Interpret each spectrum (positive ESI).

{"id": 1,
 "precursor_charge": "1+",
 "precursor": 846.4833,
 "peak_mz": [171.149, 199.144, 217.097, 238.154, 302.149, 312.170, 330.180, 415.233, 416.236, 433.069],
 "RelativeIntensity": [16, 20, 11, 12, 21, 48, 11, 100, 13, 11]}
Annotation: [2M+NH4]+ of C22H30N4O4; probably Tentoxin, CC(C)CC1NC(=O)C(C)N(C)C(=O)CNC(=O)C(=Cc2ccccc2)N(C)C1=O or a near isomer. This ion alone may not settle the call. Observed at 4.6 min.
Annotated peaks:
171.149: C9H19N2O+
199.144: C10H19N2O2+
217.097: C12H13N2O2+
238.154: C12H20N3O2+
302.149: C16H20N3O3+
312.170: C18H22N3O2+
330.180: C18H24N3O3+

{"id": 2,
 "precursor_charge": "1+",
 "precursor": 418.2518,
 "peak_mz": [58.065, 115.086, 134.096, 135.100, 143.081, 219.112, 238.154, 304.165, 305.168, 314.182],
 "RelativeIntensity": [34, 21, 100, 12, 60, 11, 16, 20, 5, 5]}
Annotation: C22H33N4O4+; most likely C22H32N4O4 as [M+H]+. No structure assigned. Class: Carboxylic acids and derivatives. The selected precursor is its M+1 isotope peak. Observed at 4.6 min.

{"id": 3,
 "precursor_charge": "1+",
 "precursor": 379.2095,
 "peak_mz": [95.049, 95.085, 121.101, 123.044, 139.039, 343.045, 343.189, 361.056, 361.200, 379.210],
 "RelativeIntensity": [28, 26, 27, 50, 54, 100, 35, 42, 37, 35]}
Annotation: Composition C21H31O6+; not identified further. A better scan would help confirm this. Observed at 4.6 min.
Annotated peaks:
95.049: C6H7O+
95.085: C7H11+
121.101: C9H13+
123.044: C7H7O2+
139.039: C7H7O3+
343.189: C21H27O4+
361.200: C21H29O5+
379.210: precursor

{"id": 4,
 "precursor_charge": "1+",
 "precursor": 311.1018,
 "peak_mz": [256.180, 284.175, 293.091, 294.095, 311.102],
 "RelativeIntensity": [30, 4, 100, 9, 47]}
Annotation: C17H15N2O4+; most likely C17H14N2O4 as [M+H]+. No structure assigned. Observed at 4.6 min.
Chance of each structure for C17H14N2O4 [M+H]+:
COc1cc(C=Cc2nc3c(C(=O)O)cccc3[nH]2)ccc1O (41%)
something else (59%)
Annotated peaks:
293.091: C17H13N2O3+
311.102: precursor

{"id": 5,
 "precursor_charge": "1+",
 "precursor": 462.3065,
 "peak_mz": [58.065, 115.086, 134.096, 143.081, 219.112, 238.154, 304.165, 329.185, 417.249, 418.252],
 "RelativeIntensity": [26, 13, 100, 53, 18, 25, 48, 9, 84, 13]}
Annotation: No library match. Tentative formulas, best first: C24H40N5O4+ (score 0.31, explains 87%). Neutral losses: C2H7N to 417.249. Low-mass fragments fit 143.081 C6H11N2O2+, 134.096 C9H12N+, 115.086 C5H11N2O+, 58.065 C3H8N+. Observed at 4.6 min.

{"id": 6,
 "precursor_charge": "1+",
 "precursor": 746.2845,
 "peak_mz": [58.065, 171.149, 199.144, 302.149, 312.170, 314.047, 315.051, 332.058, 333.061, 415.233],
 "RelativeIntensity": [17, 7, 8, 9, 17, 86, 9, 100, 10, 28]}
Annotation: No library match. No confident formula. Low-mass fragments fit 171.149 C9H19N2O+, 58.065 C3H8N+. Observed at 4.6 min.

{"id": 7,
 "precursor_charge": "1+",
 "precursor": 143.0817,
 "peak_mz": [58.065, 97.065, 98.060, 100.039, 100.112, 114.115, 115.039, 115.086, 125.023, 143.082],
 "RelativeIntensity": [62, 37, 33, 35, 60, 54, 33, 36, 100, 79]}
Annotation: Tentative composition C6H11N2O2+. A better scan would help confirm this. Observed at 4.6 min.

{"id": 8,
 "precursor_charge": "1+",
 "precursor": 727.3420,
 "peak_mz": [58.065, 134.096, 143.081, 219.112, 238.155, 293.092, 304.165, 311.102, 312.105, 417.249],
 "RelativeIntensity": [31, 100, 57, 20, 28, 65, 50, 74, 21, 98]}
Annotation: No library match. No confident formula. Low-mass fragments fit 143.081 C6H11N2O2+, 134.096 C9H12N+, 58.065 C3H8N+. Observed at 4.6 min.

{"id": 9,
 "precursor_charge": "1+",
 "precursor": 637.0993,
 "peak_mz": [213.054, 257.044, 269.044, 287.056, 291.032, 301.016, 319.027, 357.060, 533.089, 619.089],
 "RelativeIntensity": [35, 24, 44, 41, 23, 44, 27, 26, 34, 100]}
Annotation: Tentative composition C31H25O13S+. Observed at 4.6 min.
Annotated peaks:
213.054: C13H9O3+
257.044: C14H9O5+
269.044: C15H9O5+
291.032: C14H11O5S+
301.016: C15H9O5S+
319.027: C15H11O6S+
357.060: C18H13O8+
533.089: C28H21O9S+
619.089: C31H23O12S+

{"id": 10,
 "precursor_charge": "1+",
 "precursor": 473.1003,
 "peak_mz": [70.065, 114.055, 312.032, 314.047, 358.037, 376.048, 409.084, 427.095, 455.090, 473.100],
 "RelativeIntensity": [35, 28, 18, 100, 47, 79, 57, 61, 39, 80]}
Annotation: C22H21N2O8S+; most likely C22H20N2O8S as [M+H]+. No structure assigned. Observed at 4.7 min.
Annotated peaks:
70.065: C4H8N+
114.055: C5H8NO2+
312.032: C16H10NO4S+
314.047: C16H12NO4S+
358.037: C17H12NO6S+
376.048: C17H14NO7S+
409.084: C21H17N2O5S+
427.095: C21H19N2O6S+
455.090: C22H19N2O7S+
473.100: precursor

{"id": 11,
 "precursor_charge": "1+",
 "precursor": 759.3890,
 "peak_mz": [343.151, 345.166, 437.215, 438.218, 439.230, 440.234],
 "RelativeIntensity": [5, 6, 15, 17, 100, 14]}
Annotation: Tentative composition C39H60NaO13+. This ion alone may not settle the call. Observed at 4.7 min.
Annotated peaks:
343.151: C18H24NaO5+
345.166: C18H26NaO5+
439.230: C21H36NaO8+

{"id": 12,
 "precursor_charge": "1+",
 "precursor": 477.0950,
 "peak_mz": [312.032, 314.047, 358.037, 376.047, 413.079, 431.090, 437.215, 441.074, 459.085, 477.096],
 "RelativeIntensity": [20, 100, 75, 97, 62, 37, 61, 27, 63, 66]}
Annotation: Tentative composition C21H21N2O9S+. Observed at 4.7 min.
Annotated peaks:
312.032: C16H10NO4S+
314.047: C16H12NO4S+
358.037: C17H12NO6S+
376.047: C17H14NO7S+
413.079: C20H17N2O6S+
431.090: C20H19N2O7S+
441.074: C21H17N2O7S+
459.085: C21H19N2O8S+
477.096: precursor

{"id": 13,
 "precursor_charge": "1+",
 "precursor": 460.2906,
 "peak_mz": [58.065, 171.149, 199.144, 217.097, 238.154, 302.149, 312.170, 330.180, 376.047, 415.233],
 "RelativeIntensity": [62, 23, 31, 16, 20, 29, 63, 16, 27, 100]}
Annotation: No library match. Tentative formulas, best first: C24H38N5O4+ (score 0.18, explains 73%). Neutral losses: C2H7N to 415.233. Low-mass fragments fit 171.149 C9H19N2O+, 58.065 C3H8N+. Observed at 4.7 min.

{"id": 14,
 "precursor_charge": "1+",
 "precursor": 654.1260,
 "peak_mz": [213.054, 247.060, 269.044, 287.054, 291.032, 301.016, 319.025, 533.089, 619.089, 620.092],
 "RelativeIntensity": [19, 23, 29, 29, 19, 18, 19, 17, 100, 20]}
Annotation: Tentative composition C31H28NO13S+. This ion alone may not settle the call. Observed at 4.7 min.
Annotated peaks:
213.054: C13H9O3+
247.060: C13H11O5+
269.044: C15H9O5+
287.054: C15H11O6+
291.032: C14H11O5S+
301.016: C15H9O5S+
533.089: C28H21O9S+
619.089: C31H23O12S+

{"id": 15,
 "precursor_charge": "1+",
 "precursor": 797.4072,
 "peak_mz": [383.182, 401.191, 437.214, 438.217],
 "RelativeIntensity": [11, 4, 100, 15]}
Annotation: Tentative composition C42H62NaO13+. This ion alone may not settle the call. Observed at 4.7 min.
Annotated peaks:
383.182: C21H28NaO5+
437.214: C21H34NaO8+

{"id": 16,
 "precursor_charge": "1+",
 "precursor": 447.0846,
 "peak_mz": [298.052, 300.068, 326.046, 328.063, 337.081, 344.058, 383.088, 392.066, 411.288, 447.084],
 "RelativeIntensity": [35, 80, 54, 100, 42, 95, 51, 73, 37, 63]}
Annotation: C20H19N2O8S+; most likely C20H18N2O8S as [M+H]+. No structure assigned. Observed at 4.7 min.
Annotated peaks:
298.052: C16H12NO3S+
300.068: C16H14NO3S+
328.063: C17H14NO4S+
337.081: C18H13N2O5+
344.058: C17H14NO5S+
383.088: C19H15N2O7+
392.066: C17H16N2O7S+•
447.084: precursor

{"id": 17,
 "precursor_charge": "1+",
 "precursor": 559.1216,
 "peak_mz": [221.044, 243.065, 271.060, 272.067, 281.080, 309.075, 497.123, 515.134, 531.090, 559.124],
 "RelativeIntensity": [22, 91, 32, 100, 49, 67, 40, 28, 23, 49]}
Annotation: C30H23O11+; most likely C30H22O11 as [M+H]+. No structure assigned. Observed at 4.7 min.
Annotated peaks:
221.044: C11H9O5+
243.065: C14H11O4+
271.060: C15H11O5+
272.067: C15H12O5+•
281.080: C17H13O4+
309.075: C18H13O5+
497.123: C29H21O8+
515.134: C29H23O9+
531.090: C28H19O11+
559.124: precursor

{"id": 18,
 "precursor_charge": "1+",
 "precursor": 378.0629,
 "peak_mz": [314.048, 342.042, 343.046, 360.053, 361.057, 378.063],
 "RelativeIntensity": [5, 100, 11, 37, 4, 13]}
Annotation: Tentative composition C17H16NO7S+. Observed at 4.7 min.
Annotated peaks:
314.048: C16H12NO4S+
342.042: C17H12NO5S+
360.053: C17H14NO6S+
378.063: precursor

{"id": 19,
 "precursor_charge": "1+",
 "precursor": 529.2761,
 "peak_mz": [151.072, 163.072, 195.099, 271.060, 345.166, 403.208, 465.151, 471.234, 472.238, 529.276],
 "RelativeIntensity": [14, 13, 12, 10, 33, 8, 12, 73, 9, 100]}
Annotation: C28H42NaO8+; most likely C28H42O8 as [M+Na]+. No structure assigned. Observed at 4.7 min.
Annotated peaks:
151.072: C7H12NaO2+
163.072: C8H12NaO2+
195.099: C9H16NaO3+
271.060: C15H11O5+
345.166: C18H26NaO5+
403.208: C21H32NaO6+
471.234: C25H36NaO7+
529.276: precursor

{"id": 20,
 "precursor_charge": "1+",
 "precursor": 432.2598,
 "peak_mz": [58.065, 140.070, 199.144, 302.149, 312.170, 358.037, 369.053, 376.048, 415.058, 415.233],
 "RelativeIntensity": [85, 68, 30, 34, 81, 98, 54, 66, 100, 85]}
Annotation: Composition C22H34N5O4+; not identified further. Class: Carboxylic acids and derivatives. Observed at 4.7 min.
Annotated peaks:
58.065: C3H8N+
140.070: C7H10NO2+
199.144: C10H19N2O2+
302.149: C16H20N3O3+
312.170: C18H22N3O2+
415.233: C22H31N4O4+

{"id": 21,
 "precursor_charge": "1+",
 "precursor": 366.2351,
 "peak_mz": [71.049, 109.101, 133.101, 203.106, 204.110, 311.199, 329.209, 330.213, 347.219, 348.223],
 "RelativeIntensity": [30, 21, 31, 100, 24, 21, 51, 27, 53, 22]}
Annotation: C21H33O5+; most likely C21H32O5 as [M+H]+. No structure assigned. The selected precursor is its M+1 isotope peak. Observed at 4.7 min.

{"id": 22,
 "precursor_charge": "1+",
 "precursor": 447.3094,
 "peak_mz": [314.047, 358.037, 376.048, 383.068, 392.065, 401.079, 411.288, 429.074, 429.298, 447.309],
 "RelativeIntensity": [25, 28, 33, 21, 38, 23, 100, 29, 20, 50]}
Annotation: Composition C27H43O5+; not identified further. A better scan would help confirm this. Some main peaks are unassigned, so the spectrum may be mixed. Observed at 4.7 min.

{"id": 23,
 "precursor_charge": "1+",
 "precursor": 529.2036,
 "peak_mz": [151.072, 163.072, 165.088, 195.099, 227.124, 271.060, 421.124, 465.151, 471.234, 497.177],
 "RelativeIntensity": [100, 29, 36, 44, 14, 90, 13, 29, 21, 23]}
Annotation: Tentative composition C28H33O10+. A better scan would help confirm this. Some main peaks are unassigned, so the spectrum may be mixed. Observed at 4.8 min.

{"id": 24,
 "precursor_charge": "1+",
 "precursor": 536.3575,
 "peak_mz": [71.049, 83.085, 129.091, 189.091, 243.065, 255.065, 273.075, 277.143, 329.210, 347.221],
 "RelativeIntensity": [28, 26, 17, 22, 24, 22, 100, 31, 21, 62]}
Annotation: Tentative composition C30H50NO7+. Observed at 4.8 min.
Annotated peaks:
71.049: C4H7O+
83.085: C6H11+
129.091: C7H13O2+
189.091: C12H13O2+
243.065: C14H11O4+
255.065: C15H11O4+
273.075: C15H13O5+
277.143: C16H21O4+
329.210: C21H29O3+
347.221: C21H31O4+

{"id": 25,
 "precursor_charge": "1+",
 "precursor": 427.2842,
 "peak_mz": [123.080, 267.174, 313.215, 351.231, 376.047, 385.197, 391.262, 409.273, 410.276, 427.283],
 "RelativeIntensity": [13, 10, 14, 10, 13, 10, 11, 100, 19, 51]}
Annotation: Tentative composition C27H39O4+. Observed at 4.8 min.
Annotated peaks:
123.080: C8H11O+
267.174: C19H23O+
313.215: C21H29O2+
351.231: C24H31O2+
391.262: C27H35O2+
409.273: C27H37O3+
427.283: precursor

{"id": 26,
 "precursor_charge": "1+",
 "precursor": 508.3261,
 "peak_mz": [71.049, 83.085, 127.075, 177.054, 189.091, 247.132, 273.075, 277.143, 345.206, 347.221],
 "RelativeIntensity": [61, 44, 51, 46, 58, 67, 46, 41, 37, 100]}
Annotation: C28H46NO7+; most likely C28H42O7 as [M+NH4]+. No structure assigned. Observed at 4.8 min.
Annotated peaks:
71.049: C4H7O+
83.085: C6H11+
127.075: C7H11O2+
177.054: C10H9O3+
189.091: C12H13O2+
247.132: C15H19O3+
273.075: C15H13O5+
277.143: C16H21O4+
345.206: C21H29O4+
347.221: C21H31O4+

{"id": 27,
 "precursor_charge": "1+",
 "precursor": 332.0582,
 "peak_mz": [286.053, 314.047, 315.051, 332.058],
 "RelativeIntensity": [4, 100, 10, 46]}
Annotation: Tentative composition C16H14NO5S+. Observed at 4.8 min.
Chance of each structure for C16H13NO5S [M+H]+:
Altenusinoide B, COc1cc(O)c(C(=O)O)c(-c2cc(O)c3ncsc3c2C)c1 (17%)
Altenusinoide A, COc1cc(O)c(C(=O)O)c(-c2c(C)cc(O)c3ncsc23)c1 (10%)
something else (73%)
Annotated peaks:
286.053: C15H12NO3S+
314.047: C16H12NO4S+
332.058: precursor

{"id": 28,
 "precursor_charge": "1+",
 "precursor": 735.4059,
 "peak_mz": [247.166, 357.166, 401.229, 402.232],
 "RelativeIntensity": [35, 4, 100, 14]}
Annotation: C41H60NaO10+; most likely C41H60O10 as [M+Na]+. No structure assigned. This ion alone may not settle the call. Observed at 4.8 min.
Annotated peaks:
247.166: C14H24NaO2+
357.166: C19H26NaO5+
401.229: C22H34NaO5+

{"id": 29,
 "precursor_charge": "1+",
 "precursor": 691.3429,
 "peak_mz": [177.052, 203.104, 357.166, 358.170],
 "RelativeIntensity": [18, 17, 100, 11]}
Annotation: C38H52NaO10+; most likely C19H26O5 as [2M+Na]+. No structure assigned. This ion alone may not settle the call. Observed at 4.8 min.
Annotated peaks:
177.052: C8H10NaO3+
203.104: C11H16NaO2+
357.166: C19H26NaO5+

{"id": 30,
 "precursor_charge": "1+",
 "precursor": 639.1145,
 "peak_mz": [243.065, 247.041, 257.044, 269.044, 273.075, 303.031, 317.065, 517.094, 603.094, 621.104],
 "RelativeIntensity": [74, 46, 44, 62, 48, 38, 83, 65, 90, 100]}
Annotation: Tentative composition C31H27O13S+. This ion alone may not settle the call. Observed at 4.8 min.
Annotated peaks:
243.065: C14H11O4+
247.041: C13H11O3S+
257.044: C14H9O5+
269.044: C15H9O5+
273.075: C15H13O5+
317.065: C16H13O7+
517.094: C28H21O8S+
603.094: C31H23O11S+
621.104: C31H25O12S+

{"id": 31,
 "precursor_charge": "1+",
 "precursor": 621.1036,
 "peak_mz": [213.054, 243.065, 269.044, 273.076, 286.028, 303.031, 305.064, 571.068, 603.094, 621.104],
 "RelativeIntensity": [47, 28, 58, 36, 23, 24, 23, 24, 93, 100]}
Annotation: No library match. Tentative formulas, best first: C23H29N2O14S2+ (score 0.68, explains 96%). The first would be C23H28N2O14S2 as [M+H]+. If C23H29N2O14S2+: fragment formulas: 603.094 C23H27N2O13S2+, 571.068 C22H23N2O12S2+, 305.064 C7H17N2O9S+. Neutral losses: H2O to 603.094. Observed at 4.8 min.

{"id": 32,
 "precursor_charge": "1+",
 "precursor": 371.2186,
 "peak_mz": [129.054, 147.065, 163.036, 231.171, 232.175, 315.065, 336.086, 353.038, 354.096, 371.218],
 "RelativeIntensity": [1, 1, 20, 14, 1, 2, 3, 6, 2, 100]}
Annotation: C21H32NaO4+; most likely C21H32O4 as [M+Na]+. No structure assigned. A better scan would help confirm this. Observed at 4.8 min.
Annotated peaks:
129.054: C6H9O3+
147.065: C6H11O4+
163.036: C7H8NaO3+
231.171: C14H24NaO+
371.218: precursor

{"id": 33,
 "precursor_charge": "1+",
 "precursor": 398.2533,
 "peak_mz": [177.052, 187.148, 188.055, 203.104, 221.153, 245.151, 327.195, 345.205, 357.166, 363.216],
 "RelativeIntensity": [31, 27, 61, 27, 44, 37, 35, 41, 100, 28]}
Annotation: Tentative composition C21H36NO6+. Observed at 4.8 min.
Annotated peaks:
187.148: C14H19+
188.055: C7H10NO5+
221.153: C14H21O2+
327.195: C21H27O3+
345.205: C21H29O4+
363.216: C21H31O5+

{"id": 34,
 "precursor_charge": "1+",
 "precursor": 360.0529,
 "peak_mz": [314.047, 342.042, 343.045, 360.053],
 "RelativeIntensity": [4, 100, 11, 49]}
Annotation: C17H14NO6S+; most likely C17H13NO6S as [M+H]+. No structure assigned. Observed at 4.8 min.
Annotated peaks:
314.047: C16H12NO4S+
342.042: C17H12NO5S+
360.053: precursor

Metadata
Sample origin: Alternaria
MS platform: Q Exactive
Study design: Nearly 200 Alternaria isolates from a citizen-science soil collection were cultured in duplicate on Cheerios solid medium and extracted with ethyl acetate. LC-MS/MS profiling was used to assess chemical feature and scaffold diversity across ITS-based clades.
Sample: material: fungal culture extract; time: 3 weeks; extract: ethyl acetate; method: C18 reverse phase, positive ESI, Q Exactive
Data set: Chemical and Genetic Fungal Diversity
Tags: LCMS, ALTERNARIA
